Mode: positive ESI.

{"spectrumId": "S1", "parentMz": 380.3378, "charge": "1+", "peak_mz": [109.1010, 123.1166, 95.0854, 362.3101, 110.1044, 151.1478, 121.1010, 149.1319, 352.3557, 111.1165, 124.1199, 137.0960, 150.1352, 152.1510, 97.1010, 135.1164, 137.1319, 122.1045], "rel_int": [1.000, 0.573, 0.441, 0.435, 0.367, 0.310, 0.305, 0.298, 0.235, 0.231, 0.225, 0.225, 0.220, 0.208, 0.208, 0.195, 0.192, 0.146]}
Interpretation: [M+NH4]+ of C20H42O5; a weak lead is 3,6,9,12-Tetraoxatetracosan-1-ol, CCCCCCCCCCCCOCCOCCOCCOCCO or something close to it. The call may need more than this one scan. Eluted at 21.0 min.
Chance of each structure for C20H42O5 [M+NH4]+: 33% 3,6,9,12-Tetraoxatetracosan-1-ol, CCCCCCCCCCCCOCCOCCOCCOCCO; 11% 2-[2-[2-(2-dodecan-2-yloxyethoxy)ethoxy]ethoxy]ethanol, CCCCCCCCCCC(C)OCCOCCOCCOCCO; 3% 2-[2-[2-(2-dodecan-3-yloxyethoxy)ethoxy]ethoxy]ethanol, CCCCCCCCCC(CC)OCCOCCOCCOCCO; 53% other
Peak formulas, by exact mass: 151.1478 = C11H19+; 149.1319 = C11H17+; 137.1319 = C10H17+; 137.0960 = C9H13O+; 135.1164 = C10H15+; 123.1166 = C9H15+; 121.1010 = C9H13+; 111.1165 = C8H15+; 109.1010 = C8H13+; 97.1010 = C7H13+; 95.0854 = C7H11+

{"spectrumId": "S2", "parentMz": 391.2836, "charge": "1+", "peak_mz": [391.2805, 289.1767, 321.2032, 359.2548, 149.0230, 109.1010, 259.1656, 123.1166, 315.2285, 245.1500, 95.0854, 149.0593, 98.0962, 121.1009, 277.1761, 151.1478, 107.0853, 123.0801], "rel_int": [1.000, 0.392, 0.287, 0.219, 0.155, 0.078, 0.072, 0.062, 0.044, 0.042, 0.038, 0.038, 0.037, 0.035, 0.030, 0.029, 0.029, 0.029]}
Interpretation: Likely formula C24H38O4 ([M+H]+, ion C24H39O4+). This scan alone may not settle the call. Eluted at 21.1 min.
Peak formulas, by exact mass: 391.2805 = C24H39O4+ precursor; 359.2548 = C23H35O3+ (CH4O lost); 321.2032 = C19H29O4+ (C5H10 lost); 151.1478 = C11H19+; 149.0593 = C9H9O2+; 149.0230 = C8H5O3+; 123.1166 = C9H15+; 123.0801 = C8H11O+; 121.1009 = C9H13+; 109.1010 = C8H13+; 107.0853 = C8H11+; 95.0854 = C7H11+

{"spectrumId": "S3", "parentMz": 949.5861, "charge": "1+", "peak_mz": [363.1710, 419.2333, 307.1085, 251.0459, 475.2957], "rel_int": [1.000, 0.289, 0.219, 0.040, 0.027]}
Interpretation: Tentative composition C56H87O8P2+. Eluted at 21.2 min.
Chance of each structure for C28H43O4P [2M+H]+: 30% bis(2,4-ditert-butylphenyl) hydrogen phosphate, CC(C)(C)c1ccc(OP(=O)(O)Oc2ccc(C(C)(C)C)cc2C(C)(C)C)c(C(C)(C)C)c1; 70% other

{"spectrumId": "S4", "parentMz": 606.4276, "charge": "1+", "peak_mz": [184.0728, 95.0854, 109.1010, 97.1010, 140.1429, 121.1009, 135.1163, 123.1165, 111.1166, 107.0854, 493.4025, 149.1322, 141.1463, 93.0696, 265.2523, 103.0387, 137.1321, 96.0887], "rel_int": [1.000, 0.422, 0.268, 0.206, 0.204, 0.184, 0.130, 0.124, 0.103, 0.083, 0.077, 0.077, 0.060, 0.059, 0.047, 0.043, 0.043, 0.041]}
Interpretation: Low-mass fragments fit 149.1322 C11H17+, 140.1429 C9H18N+, 135.1163 C10H15+, 123.1165 C9H15+, 121.1009 C9H13+, 111.1166 C8H15+, 109.1010 C8H13+, 107.0854 C8H11+, 97.1010 C7H13+, 95.0854 C7H11+, 93.0696 C7H9+. Candidate ion formulas, none certain: C35H61NO5P+, score 0.10. Eluted at 21.4 min.

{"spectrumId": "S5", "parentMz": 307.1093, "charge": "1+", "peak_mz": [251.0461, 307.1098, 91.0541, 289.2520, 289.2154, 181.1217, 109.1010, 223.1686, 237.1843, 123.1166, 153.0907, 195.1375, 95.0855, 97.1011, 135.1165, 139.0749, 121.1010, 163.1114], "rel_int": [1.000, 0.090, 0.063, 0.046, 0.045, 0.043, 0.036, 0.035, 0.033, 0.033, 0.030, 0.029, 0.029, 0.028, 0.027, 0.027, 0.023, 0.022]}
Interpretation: Mass differences fit C4H8 to 251.0461. Low-mass fragments fit 91.0541 C7H7+. Candidate ion formulas, none certain: C17H20ClO3+, score 0.14. Eluted at 21.4 min.

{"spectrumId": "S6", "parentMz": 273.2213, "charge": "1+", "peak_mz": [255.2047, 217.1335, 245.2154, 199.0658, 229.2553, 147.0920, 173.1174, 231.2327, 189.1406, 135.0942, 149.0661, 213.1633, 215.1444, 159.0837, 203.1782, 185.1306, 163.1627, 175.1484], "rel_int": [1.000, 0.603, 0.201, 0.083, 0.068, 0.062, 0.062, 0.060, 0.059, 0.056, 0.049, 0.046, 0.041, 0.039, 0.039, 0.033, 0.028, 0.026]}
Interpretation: The ion is C19H29O+. This scan alone may not settle the call. Much of the strong signal is not assigned to this ion. Eluted at 21.5 min.

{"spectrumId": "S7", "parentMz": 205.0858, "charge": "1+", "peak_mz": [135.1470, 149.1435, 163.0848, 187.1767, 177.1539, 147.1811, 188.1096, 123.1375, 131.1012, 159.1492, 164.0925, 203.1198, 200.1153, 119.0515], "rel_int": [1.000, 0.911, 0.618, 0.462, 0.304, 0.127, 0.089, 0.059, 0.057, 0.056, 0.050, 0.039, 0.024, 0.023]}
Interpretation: Tentative composition C12H13O3+. This scan alone may not settle the call. Much of the strong signal is not assigned to this ion. Eluted at 21.8 min.

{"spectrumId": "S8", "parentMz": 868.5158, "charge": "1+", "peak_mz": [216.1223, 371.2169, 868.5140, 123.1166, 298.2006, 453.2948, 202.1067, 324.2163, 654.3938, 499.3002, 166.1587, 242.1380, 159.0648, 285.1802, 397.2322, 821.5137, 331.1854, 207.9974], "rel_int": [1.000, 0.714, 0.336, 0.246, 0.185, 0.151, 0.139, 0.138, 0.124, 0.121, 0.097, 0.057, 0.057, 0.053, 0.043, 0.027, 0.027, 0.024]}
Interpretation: Low-mass fragments fit 166.1587 C11H20N+, 123.1166 C9H15+. Eluted at 22.0 min.

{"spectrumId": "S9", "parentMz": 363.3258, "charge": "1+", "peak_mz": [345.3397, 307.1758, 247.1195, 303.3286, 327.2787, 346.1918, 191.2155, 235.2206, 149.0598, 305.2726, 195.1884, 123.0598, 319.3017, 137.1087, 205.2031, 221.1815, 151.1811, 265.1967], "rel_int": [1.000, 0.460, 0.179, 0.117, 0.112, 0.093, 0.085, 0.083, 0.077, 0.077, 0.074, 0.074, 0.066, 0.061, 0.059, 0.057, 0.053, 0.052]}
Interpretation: Tentative composition C24H43O2+. This scan alone may not settle the call. Much of the strong signal is not assigned to this ion. Eluted at 22.1 min.

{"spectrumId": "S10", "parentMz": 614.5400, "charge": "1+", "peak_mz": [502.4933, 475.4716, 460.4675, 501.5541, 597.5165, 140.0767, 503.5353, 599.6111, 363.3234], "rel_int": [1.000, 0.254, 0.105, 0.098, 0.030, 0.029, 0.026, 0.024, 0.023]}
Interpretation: Reads as inorganic or metal-containing ion. This scan alone may not settle the call. Eluted at 22.3 min.

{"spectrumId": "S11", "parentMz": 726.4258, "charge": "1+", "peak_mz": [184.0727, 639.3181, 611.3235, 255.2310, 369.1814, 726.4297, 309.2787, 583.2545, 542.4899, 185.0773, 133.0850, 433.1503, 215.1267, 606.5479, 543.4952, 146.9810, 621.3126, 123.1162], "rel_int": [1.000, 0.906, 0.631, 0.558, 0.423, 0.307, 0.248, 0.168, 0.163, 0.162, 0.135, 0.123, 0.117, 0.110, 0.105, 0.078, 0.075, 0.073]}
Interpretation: Low-mass fragments fit 123.1162 C9H15+. Eluted at 22.3 min.

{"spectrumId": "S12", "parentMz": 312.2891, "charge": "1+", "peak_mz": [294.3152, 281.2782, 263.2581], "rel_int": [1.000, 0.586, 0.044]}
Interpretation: The ion is C19H38NO2+. Much of the strong signal is not assigned to this ion. Eluted at 22.5 min.

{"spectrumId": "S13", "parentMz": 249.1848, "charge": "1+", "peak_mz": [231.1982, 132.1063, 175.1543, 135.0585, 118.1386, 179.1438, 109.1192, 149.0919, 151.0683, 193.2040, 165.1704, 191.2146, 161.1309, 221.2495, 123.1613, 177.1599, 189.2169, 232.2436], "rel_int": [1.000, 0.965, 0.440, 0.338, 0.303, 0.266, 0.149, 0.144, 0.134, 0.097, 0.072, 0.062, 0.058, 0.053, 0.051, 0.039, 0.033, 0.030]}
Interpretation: The ion is C16H25O2+. This scan alone may not settle the call. Much of the strong signal is not assigned to this ion. Eluted at 22.5 min.

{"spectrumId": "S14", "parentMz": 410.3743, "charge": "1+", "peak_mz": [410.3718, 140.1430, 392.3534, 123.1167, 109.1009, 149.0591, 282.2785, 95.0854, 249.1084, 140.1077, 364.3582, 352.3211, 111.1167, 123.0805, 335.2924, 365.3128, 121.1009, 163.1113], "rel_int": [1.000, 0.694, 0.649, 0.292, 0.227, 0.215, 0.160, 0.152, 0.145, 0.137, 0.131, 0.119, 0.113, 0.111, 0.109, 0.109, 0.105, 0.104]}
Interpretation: Low-mass fragments fit 140.1430 C9H18N+, 140.1077 C8H14NO+, 123.1167 C9H15+, 121.1009 C9H13+, 111.1167 C8H15+, 109.1009 C8H13+, 95.0854 C7H11+. Eluted at 22.6 min.

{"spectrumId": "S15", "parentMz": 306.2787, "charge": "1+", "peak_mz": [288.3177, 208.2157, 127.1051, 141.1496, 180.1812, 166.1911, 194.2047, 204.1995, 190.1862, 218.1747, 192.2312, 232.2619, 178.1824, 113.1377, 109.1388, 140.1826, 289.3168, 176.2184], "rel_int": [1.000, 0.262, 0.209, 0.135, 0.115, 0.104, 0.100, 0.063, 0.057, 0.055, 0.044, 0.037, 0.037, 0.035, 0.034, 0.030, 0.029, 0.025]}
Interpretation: Tentative composition C20H36NO+. Much of the strong signal is not assigned to this ion. Eluted at 22.7 min.

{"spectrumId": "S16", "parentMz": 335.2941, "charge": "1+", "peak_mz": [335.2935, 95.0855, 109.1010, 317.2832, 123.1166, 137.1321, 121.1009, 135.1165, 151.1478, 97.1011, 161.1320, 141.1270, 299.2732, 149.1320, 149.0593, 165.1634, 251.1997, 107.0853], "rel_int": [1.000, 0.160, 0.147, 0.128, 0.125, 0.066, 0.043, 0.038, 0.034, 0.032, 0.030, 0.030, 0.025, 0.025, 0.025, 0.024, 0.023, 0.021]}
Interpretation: Likely formula C22H38O2 ([M+H]+, ion C22H39O2+). Class: Fatty Acyls. Eluted at 22.7 min.
Peak formulas, by exact mass: 335.2935 = C22H39O2+ precursor; 317.2832 = C22H37O+ (H2O lost); 299.2732 = C22H35+ (2 H2O lost); 251.1997 = C16H27O2+ (C6H12 lost); 165.1634 = C12H21+; 161.1320 = C12H17+; 151.1478 = C11H19+; 149.1320 = C11H17+; 141.1270 = C9H17O+; 137.1321 = C10H17+; 135.1165 = C10H15+; 123.1166 = C9H15+; 121.1009 = C9H13+; 109.1010 = C8H13+; 107.0853 = C8H11+; 97.1011 = C7H13+; 95.0855 = C7H11+

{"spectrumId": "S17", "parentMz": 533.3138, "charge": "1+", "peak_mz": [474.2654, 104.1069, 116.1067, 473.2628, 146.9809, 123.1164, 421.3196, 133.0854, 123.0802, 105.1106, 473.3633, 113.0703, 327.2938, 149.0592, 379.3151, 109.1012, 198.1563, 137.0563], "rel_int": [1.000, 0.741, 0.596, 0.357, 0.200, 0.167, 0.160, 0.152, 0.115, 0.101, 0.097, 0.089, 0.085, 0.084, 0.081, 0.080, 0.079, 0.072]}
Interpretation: Low-mass fragments fit 123.1164 C9H15+, 109.1012 C8H13+, 104.1069 C5H14NO+. Commonly read as 104.1069 (choline), though other structures fit. Eluted at 22.8 min.

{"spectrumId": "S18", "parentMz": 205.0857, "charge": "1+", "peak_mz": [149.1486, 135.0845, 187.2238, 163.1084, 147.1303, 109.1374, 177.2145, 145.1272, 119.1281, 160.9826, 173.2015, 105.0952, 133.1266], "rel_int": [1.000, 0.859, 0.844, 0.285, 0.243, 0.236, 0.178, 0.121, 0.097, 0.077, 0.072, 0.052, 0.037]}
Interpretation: The ion is C12H13O3+. This scan alone may not settle the call. Much of the strong signal is not assigned to this ion. Eluted at 22.9 min.

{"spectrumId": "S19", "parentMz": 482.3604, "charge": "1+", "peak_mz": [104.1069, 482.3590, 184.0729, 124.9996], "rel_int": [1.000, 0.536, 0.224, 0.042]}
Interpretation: Probably LPC O-16:0, C24H52NO6P, as [M+H]+. Eluted at 22.9 min.
Peak formulas, by exact mass: 482.3590 = C24H53NO6P+ precursor; 184.0729 = C5H15NO4P+; 124.9996 = C2H6O4P+; 104.1069 = C5H14NO+

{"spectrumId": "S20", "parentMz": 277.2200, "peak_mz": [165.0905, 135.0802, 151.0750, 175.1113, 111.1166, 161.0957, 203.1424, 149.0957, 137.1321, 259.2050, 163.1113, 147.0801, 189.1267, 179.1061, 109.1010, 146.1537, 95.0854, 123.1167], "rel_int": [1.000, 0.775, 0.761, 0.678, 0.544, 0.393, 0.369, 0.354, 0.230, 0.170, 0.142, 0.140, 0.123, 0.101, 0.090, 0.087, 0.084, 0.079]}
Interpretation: No annotation. Eluted at 23.2 min.

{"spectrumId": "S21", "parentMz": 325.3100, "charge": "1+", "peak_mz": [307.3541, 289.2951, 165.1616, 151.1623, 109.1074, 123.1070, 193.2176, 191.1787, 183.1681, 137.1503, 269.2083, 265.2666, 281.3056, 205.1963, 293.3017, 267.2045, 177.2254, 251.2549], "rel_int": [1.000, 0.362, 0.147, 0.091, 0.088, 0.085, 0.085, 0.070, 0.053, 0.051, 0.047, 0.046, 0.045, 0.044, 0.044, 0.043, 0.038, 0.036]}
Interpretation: The ion is C21H41O2+. This scan alone may not settle the call. Much of the strong signal is not assigned to this ion. Eluted at 23.3 min.

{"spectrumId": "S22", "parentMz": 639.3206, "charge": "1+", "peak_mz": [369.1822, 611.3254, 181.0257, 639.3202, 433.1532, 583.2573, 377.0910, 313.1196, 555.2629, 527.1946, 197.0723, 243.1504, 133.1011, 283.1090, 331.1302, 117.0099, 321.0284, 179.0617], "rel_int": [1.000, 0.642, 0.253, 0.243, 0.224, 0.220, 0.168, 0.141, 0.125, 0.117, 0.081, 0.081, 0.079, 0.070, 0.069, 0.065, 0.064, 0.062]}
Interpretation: Mass differences fit CO to 611.3254, C4H8 to 583.2573. Low-mass fragments fit 133.1011 C10H13+. Eluted at 23.8 min.

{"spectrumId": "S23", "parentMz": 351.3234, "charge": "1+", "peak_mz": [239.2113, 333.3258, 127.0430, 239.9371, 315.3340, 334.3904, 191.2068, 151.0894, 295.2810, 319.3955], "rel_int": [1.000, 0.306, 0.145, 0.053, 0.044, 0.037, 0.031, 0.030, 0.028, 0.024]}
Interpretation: Likely formula C19H38N6 ([M+H]+, ion C19H39N6+). This scan alone may not settle the call. Eluted at 23.9 min.
Chance of each structure for C19H38N6 [M+H]+: 13% CC(C)(C)CC(C)(C)Nc1nc(N)nc(NC(C)(C)CC(C)(C)C)n1 (in silico); 87% other

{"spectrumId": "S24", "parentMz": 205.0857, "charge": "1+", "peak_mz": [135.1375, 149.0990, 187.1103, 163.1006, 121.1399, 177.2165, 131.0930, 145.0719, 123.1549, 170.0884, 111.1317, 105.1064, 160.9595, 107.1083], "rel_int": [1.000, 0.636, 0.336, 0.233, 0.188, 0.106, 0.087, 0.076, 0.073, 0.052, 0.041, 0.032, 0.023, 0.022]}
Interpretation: The ion is C12H13O3+. This scan alone may not settle the call. Much of the strong signal is not assigned to this ion. Eluted at 24.1 min.

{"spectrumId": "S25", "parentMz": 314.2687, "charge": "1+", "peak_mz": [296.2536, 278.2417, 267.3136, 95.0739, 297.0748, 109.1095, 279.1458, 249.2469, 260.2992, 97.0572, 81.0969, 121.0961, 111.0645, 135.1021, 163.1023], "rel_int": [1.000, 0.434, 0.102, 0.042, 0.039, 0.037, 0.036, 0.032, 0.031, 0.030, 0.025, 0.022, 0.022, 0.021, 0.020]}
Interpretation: Tentative composition C18H36NO3+. Eluted at 24.2 min.

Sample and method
Sample origin: Homo sapiens
MS platform: LTQ Orbitrap Velos
This injection: treatment: icMERS-CoV infection; method: lipidomics LC-MS/MS, HSST3 column, positive mode; time: 24 h; material: primary lung fibroblasts
Dataset: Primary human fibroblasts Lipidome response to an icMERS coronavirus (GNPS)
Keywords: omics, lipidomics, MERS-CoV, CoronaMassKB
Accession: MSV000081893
